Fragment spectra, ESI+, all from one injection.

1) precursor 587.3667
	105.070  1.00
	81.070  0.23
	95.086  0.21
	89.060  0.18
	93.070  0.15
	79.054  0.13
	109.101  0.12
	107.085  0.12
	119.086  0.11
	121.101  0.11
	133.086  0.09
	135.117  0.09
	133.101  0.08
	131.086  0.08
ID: Small ions: 135.117 C10H15+, 133.101 C10H13+, 133.086 C6H13O3+, 131.086 C10H11+, 121.101 C9H13+, 119.086 C9H11+, 109.101 C8H13+, 107.085 C8H11+, 105.070 C8H9+, 95.086 C7H11+, 93.070 C7H9+, 89.060 C4H9O2+, 81.070 C6H9+, 79.054 C6H7+. Formula: undetermined. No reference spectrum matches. Eluted at 731 s.

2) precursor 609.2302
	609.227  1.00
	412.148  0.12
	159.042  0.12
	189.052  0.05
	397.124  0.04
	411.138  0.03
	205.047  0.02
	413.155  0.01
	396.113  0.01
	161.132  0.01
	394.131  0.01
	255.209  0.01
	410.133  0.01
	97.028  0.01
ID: [M+Na]+ of C31H38O11; a weak lead is COc1cc(CC2COC(c3cc(OC)c(OC(CO)C(O)c4ccc(O)c(OC)c4)c(OC)c3)C2CO)ccc1O or something close to it. Eluted at 559 s.
Possible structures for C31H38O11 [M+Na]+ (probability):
- COc1cc(CC2COC(c3cc(OC)c(OC(CO)C(O)c4ccc(O)c(OC)c4)c(OC)c3)C2CO)ccc1O, p=0.25
- COc1cc(C(O)C(CO)Oc2c(OC)cc(C3Oc4c(OC)cc(CCCO)cc4C3CO)cc2OC)ccc1O, p=0.24
- not listed, p=0.51
Peaks:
- 97.028: C5H5O2+
- 159.042: C8H8NaO2+
- 161.132: C12H17+
- 189.052: C9H10NaO3+
- 205.047: C9H10NaO4+
- 412.148: C21H25NaO7+•
- 413.155: C21H26NaO7+
- 609.227: precursor

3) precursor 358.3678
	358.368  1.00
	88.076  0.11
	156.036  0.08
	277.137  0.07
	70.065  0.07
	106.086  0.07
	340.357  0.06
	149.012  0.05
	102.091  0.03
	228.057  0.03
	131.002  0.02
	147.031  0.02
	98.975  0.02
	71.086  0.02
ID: Best ion formula, uncertain: C22H48NO2+. Eluted at 664 s.
Peaks:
- 71.086: C5H11+
- 340.357: C22H46NO+ (H2O lost)
- 358.368: precursor

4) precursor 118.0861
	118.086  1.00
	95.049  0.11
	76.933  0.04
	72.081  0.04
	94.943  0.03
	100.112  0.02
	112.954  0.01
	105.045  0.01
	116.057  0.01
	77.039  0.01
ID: Best ion formula, uncertain: C5H12NO2+. This spectrum alone may not be enough to confirm it. Eluted at 570 s.

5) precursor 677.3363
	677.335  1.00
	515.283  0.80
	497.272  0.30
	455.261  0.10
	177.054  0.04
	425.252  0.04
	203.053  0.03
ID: Neutral losses: C6H10O5 to 515.283, C6H12O6 to 497.272. Candidate ion formulas, none certain: C30H54NaO15+ (95% of fragment height). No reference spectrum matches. Eluted at 553 s.

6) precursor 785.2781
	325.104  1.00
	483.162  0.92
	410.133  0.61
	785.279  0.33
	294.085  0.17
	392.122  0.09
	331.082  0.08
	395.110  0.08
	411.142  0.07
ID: C41H46NaO14+; most likely C41H46O14 as [M+Na]+. No structure assigned. Eluted at 562 s.
Peaks:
- 294.085: C16H15NaO4+•
- 325.104: C17H18NaO5+
- 331.082: C17H15O7+
- 395.110: C20H20NaO7+
- 410.133: C21H23NaO7+•
- 411.142: C21H24NaO7+
- 483.162: C24H28NaO9+
- 785.279: precursor

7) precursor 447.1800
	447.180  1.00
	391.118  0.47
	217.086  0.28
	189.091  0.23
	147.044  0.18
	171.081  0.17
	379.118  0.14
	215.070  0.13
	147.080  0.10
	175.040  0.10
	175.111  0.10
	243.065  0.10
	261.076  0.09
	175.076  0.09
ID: C27H27O6+; most likely C27H26O6 as [M+H]+. No structure assigned. Eluted at 788 s.
Possible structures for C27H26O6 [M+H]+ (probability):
- Aspulvinone B1, CC(C)=CCc1cc(C=C2OC(=O)C(c3cc4c(cc3O)OC(C)(C)C=C4)=C2O)ccc1O, p=0.26
- CC1(C)C=Cc2cc(C3=C(O)C(=Cc4ccc5c(c4)CCC(C)(C)O5)OC3=O)c(O)cc2O1 (in silico), p=0.06
- not listed, p=0.68
Peaks:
- 147.044: C9H7O2+
- 147.080: C10H11O+
- 171.081: C12H11O+
- 175.040: C10H7O3+
- 175.076: C11H11O2+
- 175.111: C12H15O+
- 189.091: C12H13O2+
- 215.070: C13H11O3+
- 217.086: C13H13O3+
- 243.065: C14H11O4+
- 261.076: C14H13O5+
- 379.118: C22H19O6+ (C5H8 lost)
- 391.118: C23H19O6+ (C4H8 lost)
- 447.180: precursor

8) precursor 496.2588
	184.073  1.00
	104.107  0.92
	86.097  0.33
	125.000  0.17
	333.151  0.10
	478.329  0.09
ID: Small ions: 104.107 C5H14NO+, 86.097 C5H12N+. Formula: undetermined. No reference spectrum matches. Eluted at 770 s.

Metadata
Organism: Solanum lycopersicum
Acquired on: Q Exactive
Preparation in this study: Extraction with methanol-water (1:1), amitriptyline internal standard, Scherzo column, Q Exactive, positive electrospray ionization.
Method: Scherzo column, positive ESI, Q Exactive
Extract: methanol-water (1:1)
Material: Seedling
Time: 3 days post planting
Project: Tomato Endophyte Positive Mode
